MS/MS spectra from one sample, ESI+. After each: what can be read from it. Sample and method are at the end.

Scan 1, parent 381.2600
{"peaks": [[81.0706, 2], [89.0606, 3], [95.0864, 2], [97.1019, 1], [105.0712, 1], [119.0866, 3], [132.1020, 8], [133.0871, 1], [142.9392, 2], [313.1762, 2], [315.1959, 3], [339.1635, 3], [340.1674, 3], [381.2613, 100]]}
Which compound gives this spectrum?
Low-mass fragments fit 132.1020 C6H14NO2+, 97.1019 C7H13+, 95.0864 C7H11+, 89.0606 C4H9O2+, 81.0706 C6H9+. Commonly read as 89.0606 (polyethylene glycol unit), though other structures fit. Formula: undetermined. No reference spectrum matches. tR 5.8 min.

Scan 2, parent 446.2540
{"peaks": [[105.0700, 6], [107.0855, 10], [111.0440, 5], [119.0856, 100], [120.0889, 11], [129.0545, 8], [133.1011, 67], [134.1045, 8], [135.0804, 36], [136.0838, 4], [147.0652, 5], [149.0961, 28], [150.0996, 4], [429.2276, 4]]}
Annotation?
Ion C25H36NO6+, likely [M+NH4]+ of C25H32O6; structure open. Estimated probability 0.81. tR 5.6 min.
Annotated peaks: 105.0700: C8H9+ | 107.0855: C8H11+ | 111.0440: C6H7O2+ | 119.0856: C9H11+ | 129.0545: C6H9O3+ | 133.1011: C10H13+ | 135.0804: C9H11O+ | 147.0652: C6H11O4+ | 149.0961: C10H13O+ | 429.2276: C25H33O6+ (NH3 lost)
Ranked candidates for C25H32O6 [M+NH4]+: Cc1ccc(C2OC3COC(c4ccc(C(C)C)cc4)OC3C(C(O)CO)O2)cc1C, p=12% | Cc1ccc(C2OCC3OC(c4ccc(C(C)C)cc4)OC(C(O)CO)C3O2)cc1C, p=4% | none of these, p=84%

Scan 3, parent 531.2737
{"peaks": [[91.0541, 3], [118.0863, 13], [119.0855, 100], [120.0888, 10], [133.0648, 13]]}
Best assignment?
Low-mass fragments fit 119.0855 C9H11+, 118.0863 C5H12NO2+. Formula: undetermined. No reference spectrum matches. tR 5.4 min.

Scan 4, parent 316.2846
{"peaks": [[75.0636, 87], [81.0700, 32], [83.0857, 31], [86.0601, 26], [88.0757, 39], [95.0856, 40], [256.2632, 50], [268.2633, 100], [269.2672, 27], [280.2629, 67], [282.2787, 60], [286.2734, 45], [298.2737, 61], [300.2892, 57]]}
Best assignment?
Precursor loses H2O to 298.2737, CH2O to 286.2734, 2 H2O to 280.2629, C2H4O2 to 256.2632. Low-mass fragments fit 95.0856 C7H11+, 88.0757 C4H10NO+, 86.0601 C4H8NO+, 83.0857 C6H11+, 81.0700 C6H9+. Formula: undetermined. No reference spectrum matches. tR 5.6 min.

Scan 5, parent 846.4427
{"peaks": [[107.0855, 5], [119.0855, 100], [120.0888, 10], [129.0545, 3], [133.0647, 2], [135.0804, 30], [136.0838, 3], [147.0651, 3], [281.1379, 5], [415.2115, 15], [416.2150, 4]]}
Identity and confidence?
Ion formula probably C48H64NO12+. This ion alone may not settle the call. Estimated probability 0.65. tR 5.5 min.
Annotated peaks: 107.0855: C8H11+ | 119.0855: C9H11+ | 135.0804: C9H11O+ | 281.1379: C15H21O5+ | 415.2115: C24H31O6+

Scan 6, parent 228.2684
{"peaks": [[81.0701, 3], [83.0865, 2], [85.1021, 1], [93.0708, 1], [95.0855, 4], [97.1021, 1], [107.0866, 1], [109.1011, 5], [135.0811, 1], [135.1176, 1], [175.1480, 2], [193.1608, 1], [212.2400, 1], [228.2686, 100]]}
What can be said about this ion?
Ion formula probably C15H34N+. tR 5.4 min.

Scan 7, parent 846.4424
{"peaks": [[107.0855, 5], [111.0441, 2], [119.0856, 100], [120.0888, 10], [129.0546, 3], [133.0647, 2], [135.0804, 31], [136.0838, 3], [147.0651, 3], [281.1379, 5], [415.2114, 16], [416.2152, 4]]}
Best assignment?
Ion formula probably C48H64NO12+. This ion alone may not settle the call. Estimated probability 0.69. tR 5.7 min.
Annotated peaks: 107.0855: C8H11+ | 119.0856: C9H11+ | 135.0804: C9H11O+ | 281.1379: C15H21O5+ | 415.2114: C24H31O6+

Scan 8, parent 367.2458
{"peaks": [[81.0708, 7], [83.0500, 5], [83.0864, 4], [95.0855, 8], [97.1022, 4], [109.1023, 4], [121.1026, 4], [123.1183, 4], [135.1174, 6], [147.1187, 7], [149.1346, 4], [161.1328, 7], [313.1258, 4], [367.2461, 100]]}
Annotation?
Ion formula probably C19H36NaO5+. A better scan would help confirm this. tR 5.6 min.

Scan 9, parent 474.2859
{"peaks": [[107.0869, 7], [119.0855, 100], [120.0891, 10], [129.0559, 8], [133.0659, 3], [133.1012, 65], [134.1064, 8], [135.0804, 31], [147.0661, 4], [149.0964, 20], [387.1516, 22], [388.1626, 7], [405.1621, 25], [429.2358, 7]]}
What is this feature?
Low-mass fragments fit 149.0964 C10H13O+, 133.1012 C10H13+, 119.0855 C9H11+. Formula: undetermined. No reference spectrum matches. tR 5.6 min.

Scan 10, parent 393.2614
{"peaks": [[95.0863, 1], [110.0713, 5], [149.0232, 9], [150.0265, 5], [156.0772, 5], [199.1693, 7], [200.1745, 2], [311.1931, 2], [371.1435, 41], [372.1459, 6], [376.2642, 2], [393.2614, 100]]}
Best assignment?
Ion formula probably C21H38NaO5+. This ion alone may not settle the call. tR 5.8 min.

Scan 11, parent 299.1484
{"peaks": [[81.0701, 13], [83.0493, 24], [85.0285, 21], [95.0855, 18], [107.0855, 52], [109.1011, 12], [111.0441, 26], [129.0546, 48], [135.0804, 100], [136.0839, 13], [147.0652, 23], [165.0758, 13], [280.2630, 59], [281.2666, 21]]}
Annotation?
Ion C15H23O6+, likely [M+H]+ of C15H22O6; structure open. A better scan would help confirm this. Estimated probability 0.79. tR 5.4 min.
Annotated peaks: 81.0701: C6H9+ | 83.0493: C5H7O+ | 85.0285: C4H5O2+ | 95.0855: C7H11+ | 107.0855: C8H11+ | 109.1011: C8H13+ | 111.0441: C6H7O2+ | 129.0546: C6H9O3+ | 135.0804: C9H11O+ | 147.0652: C6H11O4+ | 165.0758: C6H13O5+
Ranked candidates for C15H22O6 [M+H]+: Cc1ccc(C2OCC(O)C(C(O)C(O)CO)O2)cc1C, p=10% | Cc1ccc(C2OC(CO)C(O)C(C(O)CO)O2)cc1C, p=8% | Cc1ccc(C2OCC(O)C(C(O)C(O)CO)O2)c(C)c1, p=4% | none of these, p=78%

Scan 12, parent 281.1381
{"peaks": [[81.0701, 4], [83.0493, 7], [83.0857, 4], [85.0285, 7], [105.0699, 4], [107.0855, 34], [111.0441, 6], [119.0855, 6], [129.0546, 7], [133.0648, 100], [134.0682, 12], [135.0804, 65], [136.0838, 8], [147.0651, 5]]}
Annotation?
Ion formula probably C15H21O5+. Estimated probability 0.73. tR 5.6 min.
Annotated peaks: 83.0493: C5H7O+ | 83.0857: C6H11+ | 85.0285: C4H5O2+ | 105.0699: C8H9+ | 107.0855: C8H11+ | 111.0441: C6H7O2+ | 119.0855: C9H11+ | 129.0546: C6H9O3+ | 133.0648: C9H9O+ | 135.0804: C9H11O+ | 147.0651: C6H11O4+

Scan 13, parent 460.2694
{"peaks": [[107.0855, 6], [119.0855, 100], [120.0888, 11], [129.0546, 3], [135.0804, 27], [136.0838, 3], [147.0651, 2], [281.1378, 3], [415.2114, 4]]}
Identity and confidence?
Low-mass fragments fit 119.0855 C9H11+, 107.0855 C8H11+. Formula: undetermined. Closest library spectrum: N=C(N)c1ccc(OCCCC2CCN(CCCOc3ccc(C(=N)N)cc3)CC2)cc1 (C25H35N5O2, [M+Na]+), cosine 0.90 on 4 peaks; too weak to name it. tR 5.4 min.

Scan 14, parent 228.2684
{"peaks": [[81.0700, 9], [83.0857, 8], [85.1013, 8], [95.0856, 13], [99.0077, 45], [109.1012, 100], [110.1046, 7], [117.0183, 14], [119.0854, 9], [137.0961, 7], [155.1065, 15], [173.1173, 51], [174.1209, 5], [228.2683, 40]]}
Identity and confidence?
The ion is C15H34N+. tR 5.8 min.

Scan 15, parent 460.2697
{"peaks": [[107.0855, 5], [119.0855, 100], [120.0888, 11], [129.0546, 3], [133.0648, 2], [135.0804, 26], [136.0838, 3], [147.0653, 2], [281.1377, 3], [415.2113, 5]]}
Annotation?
Low-mass fragments fit 119.0855 C9H11+, 107.0855 C8H11+. Formula: undetermined. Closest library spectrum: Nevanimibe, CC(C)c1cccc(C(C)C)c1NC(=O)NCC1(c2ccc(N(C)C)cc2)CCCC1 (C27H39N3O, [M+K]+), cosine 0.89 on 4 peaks; too weak to name it. tR 5.6 min.

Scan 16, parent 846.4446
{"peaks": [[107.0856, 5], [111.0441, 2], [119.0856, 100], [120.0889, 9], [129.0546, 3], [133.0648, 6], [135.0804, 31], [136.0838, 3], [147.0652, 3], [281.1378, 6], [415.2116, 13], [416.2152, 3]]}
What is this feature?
Ion formula probably C48H64NO12+. This ion alone may not settle the call. Estimated probability 0.68. tR 5.6 min.
Annotated peaks: 107.0856: C8H11+ | 119.0856: C9H11+ | 133.0648: C9H9O+ | 135.0804: C9H11O+ | 281.1378: C15H21O5+ | 415.2116: C24H31O6+

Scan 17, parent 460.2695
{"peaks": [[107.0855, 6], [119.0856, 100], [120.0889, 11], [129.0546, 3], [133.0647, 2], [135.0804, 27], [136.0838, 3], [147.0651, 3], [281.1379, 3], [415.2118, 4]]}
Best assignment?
Low-mass fragments fit 119.0856 C9H11+, 107.0855 C8H11+. Formula: undetermined. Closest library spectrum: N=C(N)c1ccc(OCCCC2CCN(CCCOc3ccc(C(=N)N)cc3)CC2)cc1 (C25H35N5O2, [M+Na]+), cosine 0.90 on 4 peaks; too weak to name it. tR 5.5 min.

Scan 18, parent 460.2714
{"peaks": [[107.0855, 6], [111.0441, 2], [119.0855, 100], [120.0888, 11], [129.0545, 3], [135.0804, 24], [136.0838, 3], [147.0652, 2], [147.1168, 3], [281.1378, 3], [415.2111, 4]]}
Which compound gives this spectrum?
Low-mass fragments fit 119.0855 C9H11+, 107.0855 C8H11+. Formula: undetermined. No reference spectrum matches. tR 5.7 min.

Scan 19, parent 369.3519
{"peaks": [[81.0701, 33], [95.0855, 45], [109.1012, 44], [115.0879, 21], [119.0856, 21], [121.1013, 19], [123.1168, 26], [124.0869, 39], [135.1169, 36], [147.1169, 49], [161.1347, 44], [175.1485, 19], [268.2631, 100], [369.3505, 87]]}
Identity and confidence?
Ion formula probably C27H45+. Estimated probability 0.54. tR 5.4 min.
Annotated peaks: 81.0701: C6H9+ | 95.0855: C7H11+ | 109.1012: C8H13+ | 119.0856: C9H11+ | 147.1169: C11H15+ | 175.1485: C13H19+ | 369.3505: precursor

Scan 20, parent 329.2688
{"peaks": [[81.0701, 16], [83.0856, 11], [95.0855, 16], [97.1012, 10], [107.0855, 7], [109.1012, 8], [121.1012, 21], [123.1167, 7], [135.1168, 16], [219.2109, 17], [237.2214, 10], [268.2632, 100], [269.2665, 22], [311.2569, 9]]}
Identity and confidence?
The ion is C19H37O4+. tR 5.6 min.

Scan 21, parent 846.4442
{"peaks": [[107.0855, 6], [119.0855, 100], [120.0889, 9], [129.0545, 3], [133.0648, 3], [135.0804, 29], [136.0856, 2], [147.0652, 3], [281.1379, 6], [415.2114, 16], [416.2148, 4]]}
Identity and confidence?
Ion formula probably C48H64NO12+. This ion alone may not settle the call. Estimated probability 0.67. tR 5.7 min.
Annotated peaks: 107.0855: C8H11+ | 119.0855: C9H11+ | 135.0804: C9H11O+ | 281.1379: C15H21O5+ | 415.2114: C24H31O6+

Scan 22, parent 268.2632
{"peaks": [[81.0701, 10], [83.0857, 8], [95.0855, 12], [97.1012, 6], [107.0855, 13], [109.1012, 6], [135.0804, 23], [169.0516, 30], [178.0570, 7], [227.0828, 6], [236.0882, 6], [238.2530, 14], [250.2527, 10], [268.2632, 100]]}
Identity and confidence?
Ion formula probably C17H34NO+. This ion alone may not settle the call. Estimated probability 0.89. tR 5.4 min.
Annotated peaks: 81.0701: C6H9+ | 83.0857: C6H11+ | 95.0855: C7H11+ | 97.1012: C7H13+ | 107.0855: C8H11+ | 109.1012: C8H13+ | 238.2530: C16H32N+ (CH2O lost) | 250.2527: C17H32N+ (H2O lost) | 268.2632: precursor

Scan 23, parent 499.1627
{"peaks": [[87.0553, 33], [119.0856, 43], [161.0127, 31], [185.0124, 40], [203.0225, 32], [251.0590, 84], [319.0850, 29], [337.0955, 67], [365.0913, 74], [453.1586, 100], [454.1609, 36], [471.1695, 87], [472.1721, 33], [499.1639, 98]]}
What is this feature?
Reads as metal adduct ion. Estimated probability 0.62. tR 5.5 min.

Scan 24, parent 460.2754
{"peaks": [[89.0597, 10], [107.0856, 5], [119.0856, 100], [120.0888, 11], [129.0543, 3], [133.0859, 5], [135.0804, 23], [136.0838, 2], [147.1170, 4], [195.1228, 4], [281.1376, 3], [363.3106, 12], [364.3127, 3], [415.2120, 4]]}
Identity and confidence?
Low-mass fragments fit 119.0856 C9H11+, 107.0856 C8H11+, 89.0597 C4H9O2+. Formula: undetermined. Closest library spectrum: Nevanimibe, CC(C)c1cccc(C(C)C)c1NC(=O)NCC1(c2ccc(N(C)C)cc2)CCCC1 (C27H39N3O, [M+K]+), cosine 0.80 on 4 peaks; too weak to name it. tR 5.8 min.

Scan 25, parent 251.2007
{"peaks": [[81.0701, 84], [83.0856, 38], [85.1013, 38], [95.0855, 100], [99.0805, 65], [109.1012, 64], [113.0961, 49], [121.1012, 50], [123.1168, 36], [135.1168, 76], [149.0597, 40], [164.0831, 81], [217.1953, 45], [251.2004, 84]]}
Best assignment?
Low-mass fragments fit 109.1012 C8H13+, 99.0805 C6H11O+, 95.0855 C7H11+, 85.1013 C6H13+, 83.0856 C6H11+, 81.0701 C6H9+. Formula: undetermined. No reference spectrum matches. tR 5.8 min.

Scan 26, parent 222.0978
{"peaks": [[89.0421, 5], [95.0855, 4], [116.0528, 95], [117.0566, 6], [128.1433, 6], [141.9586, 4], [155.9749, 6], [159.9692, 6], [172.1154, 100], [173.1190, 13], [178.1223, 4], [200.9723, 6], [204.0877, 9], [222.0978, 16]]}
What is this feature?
Ion formula probably C9H20NOS2+. The call may need more than this one scan. Estimated probability 0.81. tR 5.8 min.
Annotated peaks: 89.0421: C4H9S+ | 95.0855: C7H11+ | 116.0528: C5H10NS+ | 128.1433: C8H18N+ (CH2OS2 lost) | 172.1154: C9H18NS+ (H2OS lost) | 204.0877: C9H18NS2+ (H2O lost) | 222.0978: precursor
Ranked candidates for C9H19NOS2 [M+H]+: hydroxy N,N-dibutylcarbamodithioate, CCCCN(CCCC)C(=S)SO, p=42% | none of these, p=58%

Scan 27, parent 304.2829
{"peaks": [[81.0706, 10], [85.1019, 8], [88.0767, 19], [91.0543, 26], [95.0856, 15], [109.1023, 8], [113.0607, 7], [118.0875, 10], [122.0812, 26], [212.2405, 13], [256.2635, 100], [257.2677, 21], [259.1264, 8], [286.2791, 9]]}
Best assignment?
Low-mass fragments fit 122.0812 C4H12NO3+, 95.0856 C7H11+, 91.0543 C7H7+, 85.1019 C6H13+, 81.0706 C6H9+. Commonly read as 91.0543 (benzyl or tropylium), though other structures fit. Formula: undetermined. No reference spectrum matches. tR 5.7 min.

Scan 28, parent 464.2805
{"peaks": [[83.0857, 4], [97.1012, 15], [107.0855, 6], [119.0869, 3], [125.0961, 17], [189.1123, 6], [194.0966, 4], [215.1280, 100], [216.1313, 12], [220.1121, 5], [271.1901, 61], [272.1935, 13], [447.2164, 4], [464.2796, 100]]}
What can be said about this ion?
Low-mass fragments fit 107.0855 C8H11+, 97.1012 C7H13+. Formula: undetermined. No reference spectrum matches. tR 5.5 min.

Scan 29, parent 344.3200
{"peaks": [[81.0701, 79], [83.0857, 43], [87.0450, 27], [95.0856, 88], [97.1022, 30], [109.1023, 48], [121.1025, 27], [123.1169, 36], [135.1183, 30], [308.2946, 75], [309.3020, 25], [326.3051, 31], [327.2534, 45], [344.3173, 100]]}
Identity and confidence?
Low-mass fragments fit 95.0856 C7H11+, 87.0450 C4H7O2+, 83.0857 C6H11+, 81.0701 C6H9+. Formula: undetermined. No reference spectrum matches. tR 5.8 min.

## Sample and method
The study covers: Homo sapiens, Propionibacterium acnes
MS platform: Q Exactive
Preparation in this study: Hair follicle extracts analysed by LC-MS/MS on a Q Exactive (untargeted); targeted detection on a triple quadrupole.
Study: hair follicles propimycin detection
Tags: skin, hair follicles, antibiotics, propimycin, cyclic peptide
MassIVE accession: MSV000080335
